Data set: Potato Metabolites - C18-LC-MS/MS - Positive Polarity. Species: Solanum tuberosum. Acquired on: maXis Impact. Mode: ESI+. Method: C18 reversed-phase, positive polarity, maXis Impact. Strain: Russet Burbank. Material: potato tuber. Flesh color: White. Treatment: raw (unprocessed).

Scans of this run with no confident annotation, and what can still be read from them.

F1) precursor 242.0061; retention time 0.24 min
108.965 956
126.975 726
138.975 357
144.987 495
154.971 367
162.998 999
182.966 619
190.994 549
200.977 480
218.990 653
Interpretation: No confident match or formula.

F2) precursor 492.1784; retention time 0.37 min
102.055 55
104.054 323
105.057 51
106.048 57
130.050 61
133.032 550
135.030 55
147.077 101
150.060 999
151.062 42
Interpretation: Fragments with one fitting formula: 130.050 C5H8NO3+, 102.055 C4H8NO2+.

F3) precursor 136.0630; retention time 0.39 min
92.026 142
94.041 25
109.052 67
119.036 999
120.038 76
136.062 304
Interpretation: Tentative composition C3H11N3OP+. Possibly formed in the source. Confidence 0.71.
Annotated peaks: 92.026: C2H7NOP+ | 109.052: C2H10N2OP+ | 119.036: C3H8N2OP+ | 136.062: C3H11N3OP+ precursor

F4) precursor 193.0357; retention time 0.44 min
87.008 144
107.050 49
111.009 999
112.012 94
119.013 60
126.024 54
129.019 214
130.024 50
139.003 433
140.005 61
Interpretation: Likely Citric acid, O=C(O)CC(O)(CC(=O)O)C(=O)O (C6H8O7, [M+H]+). Class: Carboxylic acids and derivatives. A better scan would help confirm this. Confidence 0.78.
Chance of each structure for C6H8O7 [M+H]+: Citric acid, O=C(O)CC(O)(CC(=O)O)C(=O)O, p=78% | not listed, p=22%
Annotated peaks: 87.008: C3H3O3+ | 111.009: C5H3O3+ | 129.019: C5H5O4+

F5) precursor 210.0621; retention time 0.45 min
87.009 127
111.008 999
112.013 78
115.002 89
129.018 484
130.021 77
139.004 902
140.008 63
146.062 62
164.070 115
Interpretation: Likely Citric acid, O=C(O)CC(O)(CC(=O)O)C(=O)O (C6H8O7, [M+NH4]+). Class: Carboxylic acids and derivatives. A better scan would help confirm this. Confidence 0.72.
Chance of each structure for C6H8O7 [M+NH4]+: Citric acid, O=C(O)CC(O)(CC(=O)O)C(=O)O, p=72% | 2-(dioxiran-3-ylmethyl)-2-hydroxybutanedioic acid, O=C(O)CC(O)(CC1OO1)C(=O)O, p=4% | 2-[(3R)-3,5,5-trihydroxy-2-oxooxolan-3-yl]acetic acid, O=C(O)CC1(O)CC(O)(O)OC1=O, p=3% | 2-(1-hydroperoxyethenyl)-2-hydroxybutanedioic acid, C=C(OO)C(O)(CC(=O)O)C(=O)O, p=3% | not listed, p=18%
Annotated peaks: 111.008: C5H3O3+ | 115.002: C4H3O4+ | 129.018: C5H5O4+

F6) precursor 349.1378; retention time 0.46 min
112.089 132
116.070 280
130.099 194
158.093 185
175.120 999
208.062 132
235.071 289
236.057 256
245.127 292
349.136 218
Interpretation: Likely formula C12H20N4O8 ([M+H]+, ion C12H21N4O8+). Confidence 0.88.
Chance of each structure for C12H20N4O8 [M+H]+: N=C(N)NCCCC(NC(=O)C(O)(CC(=O)O)CC(=O)O)C(=O)O, p=26% | N2-(2-Carboxymethyl-2-hydroxysuccinoyl)arginine, COC(=O)C(O)(CC(=O)O)C(=O)NC(CCCNC(=N)N)C(=O)O, p=6% | not listed, p=68%
Annotated peaks: 116.070: C5H10NO2+ | 208.062: C10H10NO4+ | 235.071: C11H11N2O4+ | 349.136: C12H21N4O8+ precursor

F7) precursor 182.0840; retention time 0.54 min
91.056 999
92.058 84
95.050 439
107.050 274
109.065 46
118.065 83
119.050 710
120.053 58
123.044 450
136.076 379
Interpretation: No confident match or formula.

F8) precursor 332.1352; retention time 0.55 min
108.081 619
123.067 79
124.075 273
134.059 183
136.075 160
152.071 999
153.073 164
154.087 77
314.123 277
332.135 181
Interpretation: Tentatively Pyridoxine + O-Hex, Cc1ncc(COC2OC(CO)C(O)C(O)C2O)c(CO)c1O or a related isomer (C14H21NO8, [M+H]+). Class: Pyridines and derivatives. Confidence 0.65.
Chance of each structure for C14H21NO8 [M+H]+: Pyridoxine + O-Hex, Cc1ncc(COC2OC(CO)C(O)C(O)C2O)c(CO)c1O, p=23% | Cc1ncc(COCC2OC(O)C(O)C(O)C2O)c(CO)c1O, p=6% | Cc1ncc(COC2(CO)OC(CO)C(O)C2O)c(CO)c1O, p=4% | not listed, p=67%
Annotated peaks: 108.081: C7H10N+ | 124.075: C7H10NO+ | 134.059: C8H8NO+ | 136.075: C8H10NO+ | 152.071: C8H10NO2+ | 154.087: C8H12NO2+ | 314.123: C14H20NO7+ | 332.135: C14H22NO8+ precursor

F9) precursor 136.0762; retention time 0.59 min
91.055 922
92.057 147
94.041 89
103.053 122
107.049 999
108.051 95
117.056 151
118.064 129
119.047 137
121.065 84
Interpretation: Ion formula C8H10NO+; adduct and structure open. A better scan would help confirm this. Confidence 0.98.
Annotated peaks: 91.055: C7H7+ | 107.049: C7H7O+ | 118.064: C8H8N+

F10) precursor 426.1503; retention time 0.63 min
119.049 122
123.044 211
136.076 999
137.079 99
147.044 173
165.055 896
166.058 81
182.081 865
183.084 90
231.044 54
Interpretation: Ranked ion formulas (unconfirmed): C18H24N3O9+, score 0.22.

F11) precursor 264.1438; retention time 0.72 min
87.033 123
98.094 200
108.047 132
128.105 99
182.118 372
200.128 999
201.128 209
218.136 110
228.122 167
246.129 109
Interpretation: Ion formula C11H22NO6+; adduct and structure open. A better scan would help confirm this. Confidence 0.93.
Annotated peaks: 182.118: C10H16NO2+ | 200.128: C10H18NO3+ | 228.122: C11H18NO4+

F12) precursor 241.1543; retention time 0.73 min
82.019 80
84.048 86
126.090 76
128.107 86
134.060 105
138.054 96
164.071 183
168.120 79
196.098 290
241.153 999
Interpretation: Tentative composition C12H21N2O3+. A better scan would help confirm this.

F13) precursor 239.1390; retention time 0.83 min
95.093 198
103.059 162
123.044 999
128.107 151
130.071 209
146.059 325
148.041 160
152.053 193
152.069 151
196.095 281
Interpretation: Likely formula C12H18N2O3 ([M+H]+, ion C12H19N2O3+). Much of the strong signal is not assigned to this ion.

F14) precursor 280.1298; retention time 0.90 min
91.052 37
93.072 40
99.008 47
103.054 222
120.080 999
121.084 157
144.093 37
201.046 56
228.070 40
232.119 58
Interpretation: Tentative composition C13H18N3O4+. A better scan would help confirm this. Confidence 0.68.
Annotated peaks: 99.008: C4H3O3+ | 103.054: C8H7+ | 120.080: C8H10N+

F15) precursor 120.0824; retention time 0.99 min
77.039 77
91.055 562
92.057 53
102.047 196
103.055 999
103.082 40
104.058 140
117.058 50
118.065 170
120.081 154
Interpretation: Mass differences fit NH3 to 103.055. Fragments with one fitting formula: 103.055 C8H7+, 91.055 C7H7+, 77.039 C6H5+. Commonly read as 91.055 (benzyl or tropylium), though other structures fit.

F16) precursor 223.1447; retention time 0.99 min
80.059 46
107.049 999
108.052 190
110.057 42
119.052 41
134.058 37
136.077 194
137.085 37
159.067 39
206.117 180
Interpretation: Ion formula C12H19N2O2+; adduct and structure open. A better scan would help confirm this. Confidence 0.96.
Annotated peaks: 107.049: C7H7O+ | 206.117: C12H16NO2+

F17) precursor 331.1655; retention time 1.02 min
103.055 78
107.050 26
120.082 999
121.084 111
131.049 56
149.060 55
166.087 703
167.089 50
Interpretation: Ion formula C18H23N2O4+; adduct and structure open.

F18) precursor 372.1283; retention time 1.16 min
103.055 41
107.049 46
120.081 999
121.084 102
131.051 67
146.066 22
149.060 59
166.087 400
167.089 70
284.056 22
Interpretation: Likely formula C16H21NO9 ([M+H]+, ion C16H22NO9+). Confidence 0.89.
Chance of each structure for C16H21NO9 [M+H]+: O=C(NC(Cc1ccccc1)C(=O)O)OC1OC(CO)C(O)C(O)C1O, p=15% | not listed, p=85%
Annotated peaks: 103.055: C8H7+ | 107.049: C7H7O+ | 120.081: C8H10N+ | 149.060: C9H9O2+ | 166.087: C9H12NO2+

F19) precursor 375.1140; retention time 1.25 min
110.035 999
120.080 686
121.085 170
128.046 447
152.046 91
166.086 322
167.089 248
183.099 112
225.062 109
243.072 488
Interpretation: Likely Nc1c(C(=O)NC(CC(=O)O)C(=O)O)ncn1C1OC(CO)C(O)C1O (C13H18N4O9, [M+H]+). Confidence 0.71.
Chance of each structure for C13H18N4O9 [M+H]+: Nc1c(C(=O)NC(CC(=O)O)C(=O)O)ncn1C1OC(CO)C(O)C1O, p=71% | not listed, p=29%
Annotated peaks: 110.035: C4H4N3O+ | 120.080: C8H10N+ | 128.046: C4H6N3O2+ | 152.046: C6H6N3O2+ | 166.086: C9H12NO2+ | 243.072: C8H11N4O5+ from *n1cnc(C(=O)NC(CC(=O)O)C(=O)O)c1N

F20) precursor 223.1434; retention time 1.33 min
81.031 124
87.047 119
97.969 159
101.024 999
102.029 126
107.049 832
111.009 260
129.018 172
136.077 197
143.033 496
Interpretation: Ion formula C12H19N2O2+; adduct and structure open. A better scan would help confirm this. Much of the strong signal is not assigned to this ion.

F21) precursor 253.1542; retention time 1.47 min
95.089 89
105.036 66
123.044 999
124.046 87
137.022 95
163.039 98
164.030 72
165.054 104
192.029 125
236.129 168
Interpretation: Likely formula C13H20N2O3 ([M+H]+, ion C13H21N2O3+). Confidence 0.77.
Chance of each structure for C13H20N2O3 [M+H]+: N-(4-aminobutyl)-3-(3,4-dihydroxyphenyl)propanimidic acid, NCCCCNC(=O)CCc1ccc(O)c(O)c1, p=10% | not listed, p=90%
Annotated peaks: 123.044: C7H7O2+ | 137.022: C7H5O3+ | 165.054: C9H9O3+ | 236.129: C13H18NO3+

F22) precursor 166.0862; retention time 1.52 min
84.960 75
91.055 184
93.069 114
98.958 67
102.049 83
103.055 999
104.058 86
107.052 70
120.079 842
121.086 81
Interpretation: Ion formula C9H12NO2+; adduct and structure open. A better scan would help confirm this. Confidence 0.96.
Annotated peaks: 91.055: C7H7+ | 103.055: C8H7+

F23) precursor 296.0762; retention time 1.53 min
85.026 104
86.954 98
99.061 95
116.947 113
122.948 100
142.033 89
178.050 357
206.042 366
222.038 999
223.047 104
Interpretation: Unassigned.

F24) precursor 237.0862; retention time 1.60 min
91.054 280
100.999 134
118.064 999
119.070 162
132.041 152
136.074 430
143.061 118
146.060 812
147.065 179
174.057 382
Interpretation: Likely Formylkynurenine, NC(CC(=O)c1ccccc1NC=O)C(=O)O (C11H12N2O4, [M+H]+). Confidence 0.81.
Chance of each structure for C11H12N2O4 [M+H]+: Formylkynurenine, NC(CC(=O)c1ccccc1NC=O)C(=O)O, p=81% | 4-(2-aminophenyl)-2-formamido-4-oxobutanoic acid, Nc1ccccc1C(=O)CC(NC=O)C(=O)O, p=9% | not listed, p=10%
Annotated peaks: 91.054: C7H7+ | 100.999: C2HN2O3+ | 118.064: C8H8N+ | 143.061: C9H7N2+ | 146.060: C9H8NO+

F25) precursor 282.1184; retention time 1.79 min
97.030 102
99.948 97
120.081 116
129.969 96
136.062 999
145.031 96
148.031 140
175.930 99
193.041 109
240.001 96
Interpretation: Tentative composition C11H16N5O4+. A better scan would help confirm this. Confidence 0.72.
Annotated peaks: 120.081: C8H10N+ | 136.062: C5H6N5+

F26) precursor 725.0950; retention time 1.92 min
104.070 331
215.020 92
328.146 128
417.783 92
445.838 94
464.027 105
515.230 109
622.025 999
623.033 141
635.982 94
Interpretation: Fragments with one fitting formula: 104.070 C4H10NO2+.

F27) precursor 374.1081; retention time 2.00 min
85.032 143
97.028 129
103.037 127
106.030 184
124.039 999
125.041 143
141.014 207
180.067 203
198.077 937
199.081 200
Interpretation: Tentative composition C15H20NO10+. Confidence 0.81.
Annotated peaks: 97.028: C5H5O2+ | 124.039: C6H6NO2+ | 198.077: C9H12NO4+

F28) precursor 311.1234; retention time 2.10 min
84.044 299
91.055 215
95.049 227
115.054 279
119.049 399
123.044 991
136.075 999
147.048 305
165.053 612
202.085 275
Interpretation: [M+H]+ of C14H18N2O6; best candidate, uncertain: Glutamyltyrosine, NC(CCC(=O)NC(Cc1ccc(O)cc1)C(=O)O)C(=O)O. Confidence 0.54.
Chance of each structure for C14H18N2O6 [M+H]+: Glutamyltyrosine, NC(CCC(=O)NC(Cc1ccc(O)cc1)C(=O)O)C(=O)O, p=54% | NC(=O)CCC(NC(Cc1ccc(O)cc1)C(=O)O)C(=O)O, p=41% | not listed, p=5%
Annotated peaks: 84.044: C4H6NO+ | 91.055: C7H7+ | 95.049: C6H7O+ | 115.054: C9H7+ | 119.049: C8H7O+ | 123.044: C7H7O2+ | 136.075: C8H10NO+ | 165.053: C9H9O3+ | 202.085: C12H12NO2+

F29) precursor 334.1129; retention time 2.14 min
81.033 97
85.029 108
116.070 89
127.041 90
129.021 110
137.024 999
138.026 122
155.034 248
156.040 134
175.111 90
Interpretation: Likely formula C13H16O9 ([M+NH4]+, ion C13H20NO9+). A better scan would help confirm this. Confidence 0.89.
Annotated peaks: 81.033: C5H5O+ | 85.029: C4H5O2+ | 137.024: C7H5O3+ | 155.034: C7H7O4+ | 175.111: C12H15O+

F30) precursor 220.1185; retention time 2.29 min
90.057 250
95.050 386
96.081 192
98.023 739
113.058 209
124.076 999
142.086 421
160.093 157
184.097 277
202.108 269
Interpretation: Likely pantothenic acid, CC(C)(CO)C(O)C(=O)NCCC(=O)O (C9H17NO5, [M+H]+). Class: Organooxygen compounds. Confidence 0.90.
Chance of each structure for C9H17NO5 [M+H]+: pantothenic acid, CC(C)(CO)C(O)C(=O)NCCC(=O)O, p=90% | not listed, p=10%
Annotated peaks: 95.050: C6H7O+ | 96.081: C6H10N+ | 98.023: C4H4NO2+ | 124.076: C7H10NO+ | 142.086: C7H12NO2+ | 184.097: C9H14NO3+ | 202.108: C9H16NO4+

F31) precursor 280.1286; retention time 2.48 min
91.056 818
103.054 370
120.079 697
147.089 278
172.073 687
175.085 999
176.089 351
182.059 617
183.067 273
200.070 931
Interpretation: [M+H]+ of C13H17N3O4; probably asparaginyl-phenylalanine, NC(=O)CC(N)C(=O)NC(Cc1ccccc1)C(=O)O or a near isomer.

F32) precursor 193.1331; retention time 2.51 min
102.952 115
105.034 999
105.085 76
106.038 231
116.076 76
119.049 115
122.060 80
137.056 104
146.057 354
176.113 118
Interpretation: Likely formula C11H16N2O ([M+H]+, ion C11H17N2O+). Class: Benzene and substituted derivatives. Confidence 0.77.
Chance of each structure for C11H16N2O [M+H]+: Aminobutyl benzamide, NCCCCNC(=O)c1ccccc1, p=15% | not listed, p=85%
Annotated peaks: 105.034: C7H5O+ | 119.049: C8H7O+ | 122.060: C7H8NO+

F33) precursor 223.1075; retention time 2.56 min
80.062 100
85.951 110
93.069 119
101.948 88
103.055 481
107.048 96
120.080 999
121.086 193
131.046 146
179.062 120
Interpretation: Likely formula C11H14N2O3 ([M+H]+, ion C11H15N2O3+). Confidence 0.83.
Annotated peaks: 103.055: C8H7+ | 107.048: C7H7O+ | 120.080: C8H10N+ | 131.046: C4H7N2O3+

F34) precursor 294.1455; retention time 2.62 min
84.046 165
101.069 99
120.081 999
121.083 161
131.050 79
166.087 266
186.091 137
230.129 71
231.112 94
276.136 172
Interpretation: [M+H]+ of C14H19N3O4; probably Gln-Phe, NC(=O)CCC(N)C(=O)NC(Cc1ccccc1)C(=O)O or a near isomer. Class: Carboxylic acids and derivatives. Confidence 0.71.
Chance of each structure for C14H19N3O4 [M+H]+: Gln-Phe, NC(=O)CCC(N)C(=O)NC(Cc1ccccc1)C(=O)O, p=71% | not listed, p=29%
Annotated peaks: 120.081: C8H10N+ | 131.050: C9H7O+ | 166.087: C9H12NO2+ | 186.091: C12H12NO+ | 230.129: C13H16N3O+ | 231.112: C13H15N2O2+ | 276.136: C14H18N3O3+
